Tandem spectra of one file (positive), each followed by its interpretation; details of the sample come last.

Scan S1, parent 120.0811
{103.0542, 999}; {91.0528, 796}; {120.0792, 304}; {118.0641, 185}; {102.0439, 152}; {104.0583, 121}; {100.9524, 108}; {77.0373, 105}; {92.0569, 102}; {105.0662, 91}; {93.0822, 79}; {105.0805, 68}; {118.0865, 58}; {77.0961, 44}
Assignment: Ion formula C8H10N+; adduct and structure open. This scan alone may not settle the call. RT 34 s.

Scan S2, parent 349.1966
{186.1131, 999} [C9H16NO3+]; {150.0912, 330} [C9H12NO+]; {168.1021, 288} [C9H14NO2+]; {295.1654, 266} [C15H23N2O4+]; {187.1167, 173}; {152.1071, 131} [C9H14NO+]; {105.0696, 124} [C8H9+]; {249.1595, 116} [C14H21N2O2+]; {267.1331, 116} [C13H19N2O4+]; {114.0904, 110} [C6H12NO+]; {86.0961, 109} [C5H12N+]; {120.0805, 109} [C8H10N+]; {227.1385, 76} [C11H19N2O3+]; {84.0805, 65} [C5H10N+]; {201.1255, 65}; {110.0728, 60}; {221.1283, 56} [C12H17N2O2+]; {136.0768, 53}; {296.1672, 52}; {132.1043, 52}; {204.1220, 50} [C9H18NO4+]; {196.0990, 49}; {116.0665, 49}; {162.0532, 48}; {169.1047, 48}; {183.1091, 47}; {297.1477, 45}; {96.0808, 44} [C6H10N+]; {143.1171, 43} [C7H15N2O+]; {147.0780, 42}; {156.1024, 41} [C8H14NO2+]; {195.1194, 41}; {202.0957, 40}; {96.0408, 39}; {108.0427, 39}; {87.0297, 39}
Assignment: Likely formula C15H28N2O7 ([M+H]+, ion C15H29N2O7+). (p = 0.83). RT 38 s.

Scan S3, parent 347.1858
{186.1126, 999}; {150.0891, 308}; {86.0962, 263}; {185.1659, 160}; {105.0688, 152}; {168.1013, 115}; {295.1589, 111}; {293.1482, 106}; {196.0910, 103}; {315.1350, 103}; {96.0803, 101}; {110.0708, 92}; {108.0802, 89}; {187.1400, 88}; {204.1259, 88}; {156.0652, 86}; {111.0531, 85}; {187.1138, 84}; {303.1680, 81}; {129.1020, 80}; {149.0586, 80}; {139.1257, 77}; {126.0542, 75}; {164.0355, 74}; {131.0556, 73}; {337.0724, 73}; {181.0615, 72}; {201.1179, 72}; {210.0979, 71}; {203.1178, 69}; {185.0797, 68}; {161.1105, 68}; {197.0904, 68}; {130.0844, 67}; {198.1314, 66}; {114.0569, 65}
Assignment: Fragments with one fitting formula: 156.0652 C7H10NO3+, 129.1020 C6H13N2O+, 110.0708 C5H8N3+, 108.0802 C7H10N+, 96.0803 C6H10N+, 86.0962 C5H12N+. Often a marker: 86.0962 (leucine or isoleucine immonium); isomers are possible. RT 41 s.

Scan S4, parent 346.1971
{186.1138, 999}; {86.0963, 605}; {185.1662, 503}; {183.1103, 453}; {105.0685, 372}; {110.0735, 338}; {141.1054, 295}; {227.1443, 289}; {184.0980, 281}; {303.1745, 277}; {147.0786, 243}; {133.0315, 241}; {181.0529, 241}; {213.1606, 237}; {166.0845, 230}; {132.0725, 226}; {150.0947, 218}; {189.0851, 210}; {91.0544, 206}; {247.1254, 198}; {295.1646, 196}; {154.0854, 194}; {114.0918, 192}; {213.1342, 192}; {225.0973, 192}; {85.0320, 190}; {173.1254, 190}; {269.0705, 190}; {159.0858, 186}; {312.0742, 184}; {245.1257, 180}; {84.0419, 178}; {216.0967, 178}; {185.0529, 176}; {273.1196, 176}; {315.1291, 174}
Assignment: Fragments with one fitting formula: 114.0918 C6H12NO+, 91.0544 C7H7+, 86.0963 C5H12N+. Often a marker: 91.0544 (benzyl or tropylium), 86.0963 (leucine or isoleucine immonium); isomers are possible. RT 44 s.

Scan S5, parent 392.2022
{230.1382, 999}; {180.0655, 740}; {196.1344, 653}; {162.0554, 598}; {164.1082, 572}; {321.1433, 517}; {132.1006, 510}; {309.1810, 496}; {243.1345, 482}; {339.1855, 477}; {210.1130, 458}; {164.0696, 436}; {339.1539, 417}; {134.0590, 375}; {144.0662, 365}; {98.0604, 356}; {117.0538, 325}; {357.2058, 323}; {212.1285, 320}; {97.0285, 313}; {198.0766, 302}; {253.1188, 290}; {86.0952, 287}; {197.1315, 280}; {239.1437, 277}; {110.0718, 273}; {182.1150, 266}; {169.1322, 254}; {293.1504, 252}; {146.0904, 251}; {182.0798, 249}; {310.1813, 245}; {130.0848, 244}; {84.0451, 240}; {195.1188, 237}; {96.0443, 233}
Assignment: Fragments with one fitting formula: 144.0662 C6H10NO3+, 117.0538 C5H9O3+, 98.0604 C5H8NO+, 97.0285 C5H5O2+, 96.0443 C5H6NO+, 84.0451 C4H6NO+. Often a marker: 84.0451 (glutamate or glutamine fragment); isomers are possible. RT 45 s.

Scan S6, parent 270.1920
{211.1450, 999}; {183.1488, 815} [C10H19N2O+]; {166.1212, 559} [C8H14N4+•]; {98.0587, 515}; {140.0690, 362} [C5H8N4O+•]; {94.0648, 299} [C6H8N+]; {138.1282, 272} [C9H16N+]; {141.1016, 255} [C7H13N2O+]; {270.1903, 253} [C12H24N5O2+ precursor]; {224.1264, 236} [C10H16N4O2+•]; {125.0455, 232} [C4H5N4O+]; {212.1435, 193}; {84.0788, 179}; {120.0809, 167} [C8H10N+]; {170.0177, 160}; {210.0393, 160}; {146.0945, 159}; {175.1172, 153}; {116.0697, 150} [C5H10NO2+]; {165.1371, 150}; {158.0903, 145}; {136.0730, 140}; {222.1127, 140}; {110.0704, 139} [C5H8N3+]; {134.0925, 137} [C4H12N3O2+]; {129.1003, 136}; {125.1228, 133}; {99.0662, 127}; {168.0758, 126} [C7H10N3O2+]; {95.0856, 125} [C7H11+]; {113.1057, 125}; {195.0814, 125}; {107.0733, 123} [C7H9N+•]; {167.1280, 123} [C8H15N4+]; {129.0129, 122}; {206.1247, 122}
Assignment: Tentative composition C12H24N5O2+. This scan alone may not settle the call. (p = 0.72). RT 46 s.
Possible structures for C12H23N5O2 [M+H]+ (probability): cyclo(L-Leu-Arg), CC(C)CC1NC(=O)C(CCCNC(=N)N)NC1=O (25%) | CCC(C)C1NC(=O)C(CCCNC(=N)N)NC1=O (in silico) (3%) | other (72%)

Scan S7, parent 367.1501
{188.0708, 999} [C11H10NO2+]; {144.0807, 454} [C10H10N+]; {146.0613, 440}; {229.0961, 360} [C13H13N2O2+]; {110.0694, 356}; {120.0805, 312} [C8H10N+]; {183.0904, 307}; {130.0644, 299} [C9H8N+]; {332.1116, 298} [C17H18NO6+]; {170.0656, 270} [C4H12NO6+]; {311.1608, 264} [C15H23N2O5+]; {129.0707, 231} [C10H9+]; {265.1551, 230} [C14H21N2O3+]; {218.0650, 211} [C8H12NO6+]; {223.1556, 209} [C13H21NO2+•]; {276.1199, 209}; {230.0835, 207} [C16H10N2+•]; {240.0997, 199} [C12H16O5+•]; {152.0702, 194} [C8H10NO2+]; {156.0823, 192}; {168.0815, 191} [C12H10N+]; {195.0770, 189} [C9H11N2O3+]; {215.1369, 187}; {136.0368, 185}; {157.0841, 185}; {198.0881, 185} [C10H14O4+•]; {147.0660, 181}; {169.0769, 181}; {170.1022, 177}; {124.0754, 176} [C7H10NO+]; {202.0809, 171}; {183.0689, 167}; {192.0535, 167} [C9H8N2O3+•]; {200.1270, 167} [C10H18NO3+]; {267.1349, 162} [C13H19N2O4+]; {108.0449, 158} [C6H6NO+]
Assignment: [M+H]+ of C17H22N2O7; best candidate, uncertain: 1-beta-D-Glucopyranosyl-L-tryptophan, NC(Cc1cn(C2OC(CO)C(O)C(O)C2O)c2ccccc12)C(=O)O. (p = 0.55). RT 49 s.
Possible structures for C17H22N2O7 [M+H]+ (probability): 1-beta-D-Glucopyranosyl-L-tryptophan, NC(Cc1cn(C2OC(CO)C(O)C(O)C2O)c2ccccc12)C(=O)O (55%) | NC(Cc1c[nH]c2ccccc12)C(=O)OC1C(O)C(O)OC(CO)C1O (4%) | NC(Cc1c[nH]c2ccccc12)C(=O)OC1C(O)OC(CO)C(O)C1O (4%) | other (37%)

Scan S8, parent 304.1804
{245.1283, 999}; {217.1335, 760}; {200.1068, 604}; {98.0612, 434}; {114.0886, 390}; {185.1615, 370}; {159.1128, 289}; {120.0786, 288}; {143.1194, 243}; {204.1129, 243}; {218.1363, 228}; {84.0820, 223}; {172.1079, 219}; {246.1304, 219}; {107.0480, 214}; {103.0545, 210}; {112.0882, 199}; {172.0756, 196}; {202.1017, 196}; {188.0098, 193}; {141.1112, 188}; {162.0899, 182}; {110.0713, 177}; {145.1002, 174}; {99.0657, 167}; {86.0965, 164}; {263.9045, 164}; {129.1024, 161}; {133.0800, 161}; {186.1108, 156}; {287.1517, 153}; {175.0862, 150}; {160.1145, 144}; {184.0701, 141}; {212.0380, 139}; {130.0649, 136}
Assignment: Fragments with one fitting formula: 172.1079 C7H14N3O2+, 159.1128 C7H15N2O2+, 130.0649 C9H8N+, 129.1024 C6H13N2O+, 103.0545 C8H7+, 86.0965 C5H12N+. Often a marker: 86.0965 (leucine or isoleucine immonium); isomers are possible. RT 52 s.

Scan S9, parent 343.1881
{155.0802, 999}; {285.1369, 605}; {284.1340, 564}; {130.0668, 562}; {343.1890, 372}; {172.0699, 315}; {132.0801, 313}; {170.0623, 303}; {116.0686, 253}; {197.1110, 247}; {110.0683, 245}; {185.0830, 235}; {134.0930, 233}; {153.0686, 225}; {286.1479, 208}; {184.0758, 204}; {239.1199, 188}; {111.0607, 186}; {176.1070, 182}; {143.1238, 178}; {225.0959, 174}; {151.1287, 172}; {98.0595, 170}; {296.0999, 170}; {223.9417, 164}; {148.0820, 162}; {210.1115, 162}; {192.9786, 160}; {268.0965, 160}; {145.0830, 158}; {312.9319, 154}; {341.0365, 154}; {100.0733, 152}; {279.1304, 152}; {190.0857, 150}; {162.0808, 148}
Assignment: Fragments with one fitting formula: 132.0801 C9H10N+. RT 62 s.

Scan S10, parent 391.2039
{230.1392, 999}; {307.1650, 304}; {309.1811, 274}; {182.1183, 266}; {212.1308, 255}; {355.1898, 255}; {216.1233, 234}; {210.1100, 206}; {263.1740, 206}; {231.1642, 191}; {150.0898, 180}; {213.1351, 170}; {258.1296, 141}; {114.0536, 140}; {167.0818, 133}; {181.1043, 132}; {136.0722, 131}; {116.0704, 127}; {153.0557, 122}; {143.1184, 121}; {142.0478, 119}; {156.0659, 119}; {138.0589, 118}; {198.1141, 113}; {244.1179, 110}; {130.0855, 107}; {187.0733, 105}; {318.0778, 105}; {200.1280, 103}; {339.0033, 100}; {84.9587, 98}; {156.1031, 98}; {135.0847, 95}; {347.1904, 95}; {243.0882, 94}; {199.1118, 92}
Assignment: Fragments with one fitting formula: 156.0659 C7H10NO3+, 143.1184 C7H15N2O+, 116.0704 C5H10NO2+. RT 72 s.

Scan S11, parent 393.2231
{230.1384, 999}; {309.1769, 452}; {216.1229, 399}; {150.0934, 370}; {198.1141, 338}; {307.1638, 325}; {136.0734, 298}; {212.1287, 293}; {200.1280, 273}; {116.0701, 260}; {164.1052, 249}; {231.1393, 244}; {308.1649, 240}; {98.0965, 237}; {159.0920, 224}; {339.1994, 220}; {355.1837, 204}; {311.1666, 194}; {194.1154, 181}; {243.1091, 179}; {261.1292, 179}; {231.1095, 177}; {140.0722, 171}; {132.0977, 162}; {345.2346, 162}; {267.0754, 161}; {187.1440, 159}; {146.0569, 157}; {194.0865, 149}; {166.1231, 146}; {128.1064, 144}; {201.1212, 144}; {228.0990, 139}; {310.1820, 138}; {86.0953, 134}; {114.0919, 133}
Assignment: Fragments with one fitting formula: 166.1231 C10H16NO+, 159.0920 C10H11N2+, 116.0701 C5H10NO2+, 114.0919 C6H12NO+, 98.0965 C6H12N+. Often a marker: 159.0920 (tryptophan immonium); isomers are possible. Formula candidates: C17H33N2O8+ 0.24. RT 80 s.

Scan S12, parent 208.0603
{162.0551, 999} [C9H8NO2+]; {116.0475, 450}; {144.0437, 393} [C9H6NO+]; {134.0597, 216} [C8H8NO+]; {163.0583, 204}; {174.9866, 111}; {103.0545, 104} [C8H7+]; {138.9641, 93}; {84.9586, 83}; {184.9654, 78}; {132.0383, 66}; {107.0459, 63}; {175.9832, 62}; {156.1132, 62}; {92.0475, 61}; {135.0756, 60}; {176.9860, 60}; {148.0381, 57}; {146.0371, 57}; {91.0553, 53}; {145.0530, 53}; {107.9798, 52}; {90.0330, 51} [C6H4N+]; {117.0346, 50}; {152.0295, 50}; {130.0630, 49}; {166.9637, 49}; {156.9732, 48}; {163.0923, 48}; {176.1177, 48}; {139.1398, 46}; {156.9987, 46}; {168.9692, 46}; {122.9774, 46}; {136.1196, 46}; {156.9465, 46}
Assignment: Likely formula C10H9NO4 ([M+H]+, ion C10H10NO4+). Class: Indoles and derivatives. This scan alone may not settle the call. (p = 0.93). RT 87 s.
Possible structures for C10H9NO4 [M+H]+ (probability): 2-(7-hydroxy-2-oxo-1,3-dihydroindol-3-yl)acetic acid, O=C(O)CC1C(=O)Nc2c(O)cccc21 (12%) | 2-(6-hydroxy-2-oxo-1,3-dihydroindol-3-yl)acetic acid, O=C(O)CC1C(=O)Nc2cc(O)ccc21 (4%) | 2-(5-hydroxy-2-oxo-1,3-dihydroindol-3-yl)acetic acid, O=C(O)CC1C(=O)Nc2ccc(O)cc21 (in silico) (3%) | other (81%)

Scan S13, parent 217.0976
{144.0808, 999} [C10H10N+]; {145.0870, 202}; {143.0726, 184} [C10H9N+•]; {103.0522, 100}; {202.0159, 96}; {117.0697, 89} [C9H9+]; {169.0742, 74}; {115.0499, 74} [C4H7N2O2+]; {194.9437, 72}; {130.0588, 68}; {118.0606, 62}; {131.0703, 55}; {128.0562, 52}; {162.0560, 48}; {144.0481, 47}; {96.0818, 46}; {142.0685, 45}; {62.9124, 43}; {109.1002, 43}; {138.9498, 42}; {172.0495, 42}; {50.0115, 40}; {104.0579, 40}; {189.1072, 40}; {192.9445, 40}; {84.0778, 39}; {124.1087, 38}; {156.0367, 38}; {184.0107, 38}; {100.0356, 37}; {143.9431, 37}; {161.0751, 37}; {198.9323, 36}; {184.0808, 36}; {187.1234, 36}; {83.0148, 35}
Assignment: Likely formula C12H12N2O2 ([M+H]+, ion C12H13N2O2+). (p = 0.81). RT 90 s.

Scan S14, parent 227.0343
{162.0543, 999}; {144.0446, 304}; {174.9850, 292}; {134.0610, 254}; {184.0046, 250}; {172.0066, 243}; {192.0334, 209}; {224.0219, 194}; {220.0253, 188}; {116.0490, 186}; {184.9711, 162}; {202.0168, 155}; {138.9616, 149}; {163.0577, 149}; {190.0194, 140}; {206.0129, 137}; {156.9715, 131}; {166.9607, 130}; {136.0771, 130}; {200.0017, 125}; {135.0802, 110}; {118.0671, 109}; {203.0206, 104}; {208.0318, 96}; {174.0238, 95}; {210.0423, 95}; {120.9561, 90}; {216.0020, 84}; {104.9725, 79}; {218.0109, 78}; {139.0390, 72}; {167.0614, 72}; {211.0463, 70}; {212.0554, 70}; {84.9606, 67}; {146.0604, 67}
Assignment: No confident match or formula. RT 100 s.

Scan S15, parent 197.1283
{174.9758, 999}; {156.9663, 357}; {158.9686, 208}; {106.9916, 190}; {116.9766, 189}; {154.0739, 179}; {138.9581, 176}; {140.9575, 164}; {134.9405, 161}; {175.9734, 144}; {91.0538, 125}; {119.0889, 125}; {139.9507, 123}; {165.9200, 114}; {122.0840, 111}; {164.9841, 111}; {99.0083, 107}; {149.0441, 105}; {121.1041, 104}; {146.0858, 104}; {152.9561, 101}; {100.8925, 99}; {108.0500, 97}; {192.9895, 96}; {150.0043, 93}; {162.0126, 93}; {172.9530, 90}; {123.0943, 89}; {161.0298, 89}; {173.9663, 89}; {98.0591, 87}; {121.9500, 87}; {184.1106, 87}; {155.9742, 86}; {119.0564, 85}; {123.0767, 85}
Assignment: Tentative composition C10H17N2O2+. Much of the strong signal is not assigned to this ion. RT 107 s.

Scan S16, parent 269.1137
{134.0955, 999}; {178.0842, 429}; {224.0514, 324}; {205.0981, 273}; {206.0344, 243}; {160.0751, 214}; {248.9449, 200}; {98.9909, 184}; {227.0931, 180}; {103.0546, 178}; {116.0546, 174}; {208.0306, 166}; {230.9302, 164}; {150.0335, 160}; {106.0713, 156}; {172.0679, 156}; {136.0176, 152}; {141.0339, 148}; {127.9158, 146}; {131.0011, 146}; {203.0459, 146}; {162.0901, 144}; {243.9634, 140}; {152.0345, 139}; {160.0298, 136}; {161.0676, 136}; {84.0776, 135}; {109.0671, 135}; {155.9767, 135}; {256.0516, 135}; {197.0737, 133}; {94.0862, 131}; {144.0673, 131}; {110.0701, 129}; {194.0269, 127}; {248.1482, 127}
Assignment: Precursor loses CH2O2 + H2O to 205.0981. Fragments with one fitting formula: 134.0955 C9H12N+, 103.0546 C8H7+. RT 114 s.

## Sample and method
Organism: Mus musculus
Instrument: maXis
Time: day of treatment: d2
Treatment: HMO in drinking water
Treatment stage: Treatment
Material: feces
Method: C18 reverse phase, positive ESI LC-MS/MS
Tags: Metabolomics
